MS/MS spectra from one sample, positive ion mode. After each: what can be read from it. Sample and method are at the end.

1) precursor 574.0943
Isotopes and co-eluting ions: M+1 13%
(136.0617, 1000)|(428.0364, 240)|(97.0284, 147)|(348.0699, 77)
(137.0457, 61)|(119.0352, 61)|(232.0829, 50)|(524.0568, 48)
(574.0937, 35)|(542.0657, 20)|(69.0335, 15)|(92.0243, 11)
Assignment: Precursor loses C6H10O4 to 428.0364. Likely formula C16H25N5O14P2 ([M+H]+, ion C16H26N5O14P2+). Class: Purine nucleotides. Retention time: 9.5 min. Collision energy 57.
Candidates for C16H25N5O14P2 [M+H]+, with the chance of each: 17% CC1OC(OP(=O)(O)OP(=O)(O)OCC2OC(n3cnc4c(N)ncnc43)C(O)C2O)C(O)C(O)C1O | 4% CC(OP(=O)(OCC1OC(n2cnc3c(N)ncnc32)C(O)C1O)OP(=O)(O)O)C(O)C(O)C(O)C=O | 79% something else

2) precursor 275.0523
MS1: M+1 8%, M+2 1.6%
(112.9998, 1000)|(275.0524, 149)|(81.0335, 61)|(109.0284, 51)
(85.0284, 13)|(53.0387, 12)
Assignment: Precursor loses C6H10O5 to 112.9998. Tentatively COP(=O)(O)OC1C(O)C(O)C(O)C(O)C1O (C7H15O9P, [M+H]+). Retention time: 9.6 min. Collision energy 57.
Candidates for C7H15O9P [M+H]+, with the chance of each: 66% COP(=O)(O)OC1C(O)C(O)C(O)C(O)C1O | 34% something else

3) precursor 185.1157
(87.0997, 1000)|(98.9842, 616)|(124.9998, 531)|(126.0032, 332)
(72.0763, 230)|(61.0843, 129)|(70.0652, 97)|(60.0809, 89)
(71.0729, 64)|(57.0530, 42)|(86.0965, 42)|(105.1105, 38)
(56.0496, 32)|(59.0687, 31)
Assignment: By mass alone: 60.0809 C3H10N+. The spectrum may be mixed. Retention time: 9.3 min. Collision energy 57.

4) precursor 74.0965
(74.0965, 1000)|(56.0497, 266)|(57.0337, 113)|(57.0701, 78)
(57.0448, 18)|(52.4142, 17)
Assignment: Precursor loses NH3 to 57.0701. Ion formula probably C4H12N+. Retention time: 9.3 min. Collision energy 57.

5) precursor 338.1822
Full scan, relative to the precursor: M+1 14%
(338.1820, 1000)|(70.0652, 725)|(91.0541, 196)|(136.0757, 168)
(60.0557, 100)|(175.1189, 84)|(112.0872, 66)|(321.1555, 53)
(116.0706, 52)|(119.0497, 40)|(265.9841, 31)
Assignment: [M+H]+ of C15H23N5O4; a weak lead is Arginyltyrosine, N=C(N)NCCCC(N)C(=O)NC(Cc1ccc(O)cc1)C(=O)O or something close to it. Class: Carboxylic acids and derivatives. Retention time: 9.3 min. Collision energy 57.
Candidates for C15H23N5O4 [M+H]+, with the chance of each: 25% Arginyltyrosine, N=C(N)NCCCC(N)C(=O)NC(Cc1ccc(O)cc1)C(=O)O | 10% Kyotorphin, N=C(N)NCCCC(NC(=O)C(N)Cc1ccc(O)cc1)C(=O)O | 65% something else

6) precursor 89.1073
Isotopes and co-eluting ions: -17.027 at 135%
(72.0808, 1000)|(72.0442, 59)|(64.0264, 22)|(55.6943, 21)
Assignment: Precursor loses NH3 to 72.0808. Likely formula C4H12N2 ([M+H]+, ion C4H13N2+). Retention time: 9.4 min. Collision energy 57.
Candidates for C4H12N2 [M+H]+, with the chance of each: 14% Putrescine, NCCCCN | 4% 1,1-Dimethylethylenediamine, CN(C)CCN | 3% N'-methylpropane-1,3-diamine, CNCCCN | 3% N-Ethylethylenediamine, CCNCCN | 76% something else

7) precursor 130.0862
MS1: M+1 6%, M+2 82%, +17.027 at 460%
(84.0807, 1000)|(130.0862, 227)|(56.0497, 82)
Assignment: Precursor loses CH2O2 to 84.0807. Tentatively Pipecolic acid, O=C(O)C1CCCCN1 (C6H11NO2, [M+H]+). Class: Carboxylic acids and derivatives. Retention time: 9.6 min. Collision energy 57.
Candidates for C6H11NO2 [M+H]+, with the chance of each: 67% Pipecolic acid, O=C(O)C1CCCCN1 | 33% something else

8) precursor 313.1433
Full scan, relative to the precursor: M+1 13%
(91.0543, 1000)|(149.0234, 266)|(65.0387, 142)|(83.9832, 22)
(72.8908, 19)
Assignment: Likely Benzyl butyl phthalate, CCCCOC(=O)c1ccccc1C(=O)OCc1ccccc1 or a close isomer (C19H20O4, [M+H]+). Class: Benzene and substituted derivatives. Retention time: 9.3 min. Collision energy 57.
Candidates for C19H20O4 [M+H]+, with the chance of each: 85% Benzyl butyl phthalate, CCCCOC(=O)c1ccccc1C(=O)OCc1ccccc1 | 15% something else

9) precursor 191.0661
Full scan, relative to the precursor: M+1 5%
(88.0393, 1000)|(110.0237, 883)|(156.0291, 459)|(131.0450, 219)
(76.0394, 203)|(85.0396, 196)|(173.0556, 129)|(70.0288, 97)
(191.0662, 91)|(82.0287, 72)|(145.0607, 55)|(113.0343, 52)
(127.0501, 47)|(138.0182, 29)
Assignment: Precursor loses H2O to 173.0556, H2O + NH3 to 156.0291, C2H4O2 to 131.0450. Likely NC(CC(=O)O)C(=O)NCC(=O)O or a close isomer (C6H10N2O5, [M+H]+). Class: Carboxylic acids and derivatives. Retention time: 9.5 min. Collision energy 57.
Candidates for C6H10N2O5 [M+H]+, with the chance of each: 77% NC(CC(=O)O)C(=O)NCC(=O)O | 23% something else

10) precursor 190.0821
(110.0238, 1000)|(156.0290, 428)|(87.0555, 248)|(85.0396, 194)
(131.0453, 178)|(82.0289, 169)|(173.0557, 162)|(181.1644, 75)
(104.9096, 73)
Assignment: Precursor loses NH3 to 173.0557. Peaks explained: 110.0238 C5H4NO2+, 87.0555 C3H7N2O+, 85.0396 C3H5N2O+. [M+H]+ of C6H11N3O4; a weak lead is Asn-Gly, NC(=O)CC(N)C(=O)NCC(=O)O or something close to it. Retention time: 9.2 min. Collision energy 57.
Candidates for C6H11N3O4 [M+H]+, with the chance of each: 68% Asn-Gly, NC(=O)CC(N)C(=O)NCC(=O)O | 32% something else

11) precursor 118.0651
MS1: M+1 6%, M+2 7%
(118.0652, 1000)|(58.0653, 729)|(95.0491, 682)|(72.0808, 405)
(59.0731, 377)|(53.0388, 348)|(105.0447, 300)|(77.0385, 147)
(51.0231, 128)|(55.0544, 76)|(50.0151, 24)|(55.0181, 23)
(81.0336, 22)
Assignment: The ion is C8H8N+. Retention time: 9.5 min. Collision energy 57.

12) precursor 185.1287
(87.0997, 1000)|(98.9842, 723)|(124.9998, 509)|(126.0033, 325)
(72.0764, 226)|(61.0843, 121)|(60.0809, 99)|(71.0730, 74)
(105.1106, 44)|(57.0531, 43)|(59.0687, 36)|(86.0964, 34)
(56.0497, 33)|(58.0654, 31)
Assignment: Reads as multiply charged ion. This ion alone may not settle the call. The spectrum may be mixed. Retention time: 9.2 min. Collision energy 57.

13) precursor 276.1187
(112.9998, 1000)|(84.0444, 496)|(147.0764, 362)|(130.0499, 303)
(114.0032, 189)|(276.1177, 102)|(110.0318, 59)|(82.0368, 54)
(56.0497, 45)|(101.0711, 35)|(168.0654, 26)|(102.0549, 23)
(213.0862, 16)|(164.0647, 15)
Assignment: Precursor loses C5H7NO3 to 147.0764. The ion is C10H18N3O6+. The spectrum may be mixed. Retention time: 9.6 min. Collision energy 57.

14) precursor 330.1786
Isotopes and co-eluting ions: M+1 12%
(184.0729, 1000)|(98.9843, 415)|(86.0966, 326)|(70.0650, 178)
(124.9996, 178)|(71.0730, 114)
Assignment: By mass alone: 86.0966 C5H12N+, 70.0650 C4H8N+. Often a marker: 70.0650 (proline immonium); isomers are possible. Tentative formulas, best first: C16H25N3NaO3+ (score 0.13, explains 100%). Retention time: 9.6 min. Collision energy 57.

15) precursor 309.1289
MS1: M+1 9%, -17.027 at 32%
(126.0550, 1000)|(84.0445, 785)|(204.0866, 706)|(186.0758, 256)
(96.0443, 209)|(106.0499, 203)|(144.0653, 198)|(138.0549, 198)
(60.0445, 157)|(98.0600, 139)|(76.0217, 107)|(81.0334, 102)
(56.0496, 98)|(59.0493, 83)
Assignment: Precursor loses C8H13NO5 to 106.0499. Fragments: 204.0866 C8H14NO5+, 186.0758 C8H12NO4+, 126.0550 C6H8NO2+, 84.0445 C4H6NO+. Tentatively Tn Antigen, CC(=O)NC1C(OCC(N)C(=O)O)OC(CO)C(O)C1O (C11H20N2O8, [M+H]+). Retention time: 9.4 min. Collision energy 57.
Candidates for C11H20N2O8 [M+H]+, with the chance of each: 54% Tn Antigen, CC(=O)NC1C(OCC(N)C(=O)O)OC(CO)C(O)C1O | 10% CC(=O)NC1C(NC(CO)C(=O)O)OC(CO)C(O)C1O | 4% CC(=O)NC1C(OC(=O)C(N)CO)OC(CO)C(O)C1O | 32% something else

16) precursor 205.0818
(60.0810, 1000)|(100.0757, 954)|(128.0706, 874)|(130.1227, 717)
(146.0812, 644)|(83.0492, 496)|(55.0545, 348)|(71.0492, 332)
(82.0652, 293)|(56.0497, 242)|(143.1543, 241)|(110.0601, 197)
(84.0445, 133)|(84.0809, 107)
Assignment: Peaks explained: 128.0706 C6H10NO2+, 100.0757 C5H10NO+, 60.0810 C3H10N+. Likely formula C7H12N2O5 ([M+H]+, ion C7H13N2O5+). Class: Carboxylic acids and derivatives. The spectrum may be mixed. Retention time: 9.4 min. Collision energy 57.
Candidates for C7H12N2O5 [M+H]+, with the chance of each: 11% Glutamylglycine, NC(CCC(=O)NCC(=O)O)C(=O)O | 89% something else

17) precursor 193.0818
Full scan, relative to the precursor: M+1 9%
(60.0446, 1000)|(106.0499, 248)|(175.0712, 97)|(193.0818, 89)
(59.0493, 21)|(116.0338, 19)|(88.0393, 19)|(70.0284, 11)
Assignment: [M+H]+ of C6H12N2O5; a weak lead is H-ser-ser-oh, NC(CO)C(=O)NC(CO)C(=O)O or something close to it. Class: Carboxylic acids and derivatives. Retention time: 9.4 min. Collision energy 57.
Candidates for C6H12N2O5 [M+H]+, with the chance of each: 66% H-ser-ser-oh, NC(CO)C(=O)NC(CO)C(=O)O | 34% something else

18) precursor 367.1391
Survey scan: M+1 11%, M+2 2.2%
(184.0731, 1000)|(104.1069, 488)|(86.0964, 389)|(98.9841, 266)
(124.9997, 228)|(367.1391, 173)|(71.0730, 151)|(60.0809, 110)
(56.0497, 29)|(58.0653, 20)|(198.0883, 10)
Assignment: Fragment formulas: 184.0731 C5H15NO4P+, 104.1069 C5H14NO+, 98.9841 H4O4P+, 86.0964 C5H12N+. Ion formula probably C10H29N2O8P2+. Retention time: 9.6 min. Collision energy 57.

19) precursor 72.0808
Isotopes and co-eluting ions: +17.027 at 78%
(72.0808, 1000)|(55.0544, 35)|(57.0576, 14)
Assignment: Precursor loses NH3 to 55.0544. The ion is C4H10N+. May be an in-source fragment. Retention time: 9.3 min. Collision energy 57.

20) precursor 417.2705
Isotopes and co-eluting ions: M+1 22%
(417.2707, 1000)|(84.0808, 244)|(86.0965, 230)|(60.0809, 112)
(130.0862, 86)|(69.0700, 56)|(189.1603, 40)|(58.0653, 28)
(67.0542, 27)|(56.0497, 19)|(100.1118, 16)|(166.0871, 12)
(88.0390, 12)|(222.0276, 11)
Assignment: Tentative formulas, best first: C19H37N4O6+ (score 0.88, explains 94%). If right, neutral C19H36N4O6, [M+H]+. Assuming C19H37N4O6+: peaks explained: 130.0862 C6H12NO2+, 86.0965 C5H12N+, 84.0808 C5H10N+, 60.0809 C3H10N+. Retention time: 9.4 min. Collision energy 57.

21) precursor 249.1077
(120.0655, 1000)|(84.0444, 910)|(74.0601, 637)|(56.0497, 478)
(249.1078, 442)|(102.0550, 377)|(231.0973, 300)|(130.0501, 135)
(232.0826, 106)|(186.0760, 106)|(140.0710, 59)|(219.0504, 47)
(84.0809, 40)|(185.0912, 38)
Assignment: Precursor loses H2O to 231.0973, C5H7NO3 to 120.0655. [M+H]+ of C9H16N2O6, probably gamma-glutamylthreonine, CC(O)C(NC(=O)CCC(N)C(=O)O)C(=O)O. Class: Carboxylic acids and derivatives. Retention time: 9.4 min. Collision energy 57.
Candidates for C9H16N2O6 [M+H]+, with the chance of each: 77% gamma-glutamylthreonine, CC(O)C(NC(=O)CCC(N)C(=O)O)C(=O)O | 23% something else

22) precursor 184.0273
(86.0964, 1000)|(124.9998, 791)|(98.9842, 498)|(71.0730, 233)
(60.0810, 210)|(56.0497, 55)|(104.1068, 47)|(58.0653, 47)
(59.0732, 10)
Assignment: By mass alone: 60.0810 C3H10N+, 56.0497 C3H6N+. The spectrum may be mixed. Retention time: 9.2 min. Collision energy 57.

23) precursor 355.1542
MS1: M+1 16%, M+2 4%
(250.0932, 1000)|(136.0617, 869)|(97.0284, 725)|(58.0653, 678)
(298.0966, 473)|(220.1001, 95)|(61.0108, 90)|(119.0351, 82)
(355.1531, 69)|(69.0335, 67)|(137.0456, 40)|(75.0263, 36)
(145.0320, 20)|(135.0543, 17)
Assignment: [M]+ of C14H23N6O3S, probably S-Adenosylmethioninamine, C[S+](CCCN)CC1OC(n2cnc3c(N)ncnc32)C(O)C1O. Class: 5'-deoxyribonucleosides. Retention time: 9.5 min. Collision energy 57.
Candidates for C14H23N6O3S [M]+, with the chance of each: 82% S-Adenosylmethioninamine, C[S+](CCCN)CC1OC(n2cnc3c(N)ncnc32)C(O)C1O | 18% something else

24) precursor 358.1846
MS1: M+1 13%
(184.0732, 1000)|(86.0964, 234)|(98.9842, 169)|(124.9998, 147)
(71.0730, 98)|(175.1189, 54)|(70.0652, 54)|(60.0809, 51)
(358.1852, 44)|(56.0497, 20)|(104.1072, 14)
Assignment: By mass alone: 86.0964 C5H12N+, 70.0652 C4H8N+, 60.0809 C3H10N+. Retention time: 9.5 min. Collision energy 57.

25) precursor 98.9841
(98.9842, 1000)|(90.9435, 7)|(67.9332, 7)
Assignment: The ion is H4O4P+. May be an in-source fragment. Retention time: 9.3 min. Collision energy 57.

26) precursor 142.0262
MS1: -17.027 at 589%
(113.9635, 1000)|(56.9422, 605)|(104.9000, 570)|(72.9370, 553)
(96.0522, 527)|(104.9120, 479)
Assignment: Reads as inorganic or metal-containing ion. Retention time: 9.5 min. Collision energy 57.

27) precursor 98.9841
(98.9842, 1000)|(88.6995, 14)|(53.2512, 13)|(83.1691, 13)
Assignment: The ion is H4O4P+. May be an in-source fragment. Retention time: 9.4 min. Collision energy 57.

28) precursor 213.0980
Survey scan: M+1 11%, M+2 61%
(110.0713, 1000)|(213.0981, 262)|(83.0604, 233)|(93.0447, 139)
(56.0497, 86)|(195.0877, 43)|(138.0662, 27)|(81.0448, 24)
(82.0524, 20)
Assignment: Assigned ions: 110.0713 C5H8N3+, 93.0447 C5H5N2+, 83.0604 C4H7N2+. Likely Histidylglycine, NC(Cc1c[nH]cn1)C(=O)NCC(=O)O or a close isomer (C8H12N4O3, [M+H]+). Retention time: 9.6 min. Collision energy 57.
Candidates for C8H12N4O3 [M+H]+, with the chance of each: 71% Histidylglycine, NC(Cc1c[nH]cn1)C(=O)NCC(=O)O | 29% something else

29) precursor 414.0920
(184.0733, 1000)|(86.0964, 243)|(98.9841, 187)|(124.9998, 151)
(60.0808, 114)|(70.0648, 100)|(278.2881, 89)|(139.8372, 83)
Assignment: By mass alone: 86.0964 C5H12N+, 70.0648 C4H8N+, 60.0808 C3H10N+. Tentative formulas, best first: C15H22NNaO9P+ (score 0.36, explains 84%). Retention time: 9.2 min. Collision energy 57.

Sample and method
Sample origin: Homo sapiens
Mass spectrometer: Thermo Q Exactive HF hybrid Orbitrap
Strain: A549
Treatment: mock infection (DMEM only)
Time: 4 days
Material: A549 cells
Sample: genotype: Human
Study: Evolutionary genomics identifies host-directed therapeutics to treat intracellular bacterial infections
